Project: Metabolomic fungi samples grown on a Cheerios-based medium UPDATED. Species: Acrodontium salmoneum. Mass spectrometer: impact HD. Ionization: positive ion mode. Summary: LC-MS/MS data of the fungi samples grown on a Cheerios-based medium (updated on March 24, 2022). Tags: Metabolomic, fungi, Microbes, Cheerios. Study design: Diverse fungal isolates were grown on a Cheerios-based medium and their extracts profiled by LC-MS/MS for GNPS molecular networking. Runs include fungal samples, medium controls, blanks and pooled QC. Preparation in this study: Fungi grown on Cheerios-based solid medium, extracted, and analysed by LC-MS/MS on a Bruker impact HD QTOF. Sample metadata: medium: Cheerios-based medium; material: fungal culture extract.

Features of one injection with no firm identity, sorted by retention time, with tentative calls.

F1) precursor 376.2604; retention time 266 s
strong (>30%): 376.2605 [C21H34N3O3+ (precursor)]
medium (5-30%): 209.1299 [C11H17N2O2+ (C10H17NO lost)] 218.1300 [C12H16N3O+ (C9H18O2 lost)] 275.1768 [C16H23N2O2+ (*c1cc(NC(=O)C(C)(C)C)cc(NC(=O)C(C)(C)C)c1)] 292.2029 [C16H26N3O2+ (*Nc1cc(NC(=O)C(C)(C)C)cc(NC(=O)C(C)(C)C)c1)] 293.1885 [C16H25N2O3+ (C5H9N lost)] 302.1878 [C17H24N3O2+ (C4H10O lost)] 303.1900
weak (<5%): 126.0563 [C6H8NO2+] 208.1454 [C11H18N3O+ (C10H16O2 lost)] 210.1323 219.1146 [C12H15N2O2+ (C9H19NO lost)] 294.1909 358.2507 [C21H32N3O2+ (H2O lost)]
Interpretation: Likely CC(C)(C)C(=O)Nc1cc(NC(=O)C(C)(C)C)cc(NC(=O)C(C)(C)C)c1 (C21H33N3O3, [M+H]+). Class: Benzene and substituted derivatives. (p = 0.71).
Candidates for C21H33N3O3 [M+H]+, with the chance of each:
  CC(C)(C)C(=O)Nc1cc(NC(=O)C(C)(C)C)cc(NC(=O)C(C)(C)C)c1 71%
  not listed 29%

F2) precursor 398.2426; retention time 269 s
strong (>30%): 172.0762 [C11H10NO+] 218.0823 [C12H12NO3+ (C9H21N2Na lost)]
medium (5-30%): 120.0823 130.0662 [C9H8N+] 144.0826 145.0648 [C10H9O+] 190.0874 [C11H12NO2+] 212.1071 [C14H14NO+ (C7H19N2NaO2 lost)] 219.0846 240.1035 258.1132 [C15H16NO3+ (C6H17N2Na lost)] 286.1088 354.2089 382.2014
Interpretation: Best ion formula, uncertain: C21H33N3NaO3+. Another ion of the same compound would help confirm this. (p = 0.75)

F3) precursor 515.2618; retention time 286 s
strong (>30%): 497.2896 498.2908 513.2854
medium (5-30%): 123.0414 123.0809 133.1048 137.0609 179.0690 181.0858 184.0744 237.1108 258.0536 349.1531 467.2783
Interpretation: Unknown.

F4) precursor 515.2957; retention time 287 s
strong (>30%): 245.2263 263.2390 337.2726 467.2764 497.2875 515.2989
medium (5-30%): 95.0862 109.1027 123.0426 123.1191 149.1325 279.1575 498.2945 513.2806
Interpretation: Fragments with one fitting formula: 149.1325 C11H17+, 95.0862 C7H11+.

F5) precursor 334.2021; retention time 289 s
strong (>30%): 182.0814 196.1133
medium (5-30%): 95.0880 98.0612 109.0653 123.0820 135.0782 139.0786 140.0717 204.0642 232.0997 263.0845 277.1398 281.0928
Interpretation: Best ion formula, uncertain: C19H28NO4+. Much of the strong signal is not assigned to this ion.

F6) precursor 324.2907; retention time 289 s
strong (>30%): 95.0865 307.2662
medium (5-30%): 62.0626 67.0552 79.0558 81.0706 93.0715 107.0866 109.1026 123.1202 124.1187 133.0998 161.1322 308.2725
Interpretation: Composition C20H38NO2+; not identified further. A better scan would help confirm this.

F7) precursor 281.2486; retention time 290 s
strong (>30%): 81.0716 83.0864 [C6H11+ (C12H22O2 lost)] 93.0705 [C7H9+ (C11H24O2 lost)] 95.0858 [C7H11+ (C11H22O2 lost)] 109.1016 [C8H13+ (C10H20O2 lost)] 119.0868 [C9H11+ (C9H22O2 lost)] 121.1022 [C9H13+ (C9H20O2 lost)]
medium (5-30%): 79.0560 97.1029 107.0864 [C8H11+ (C10H22O2 lost)] 123.1174 [C9H15+ (C9H18O2 lost)] 133.1021 [C10H13+ (C8H20O2 lost)] 147.1164 161.1346
Interpretation: Tentatively the lipid FA 18:1;O (C18H34O3, [M+H-H2O]+). (p = 0.55)

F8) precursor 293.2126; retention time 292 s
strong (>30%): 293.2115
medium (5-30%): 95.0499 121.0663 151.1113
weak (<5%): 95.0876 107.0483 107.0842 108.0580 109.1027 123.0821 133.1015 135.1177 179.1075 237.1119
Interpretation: Best ion formula, uncertain: C18H29O3+.
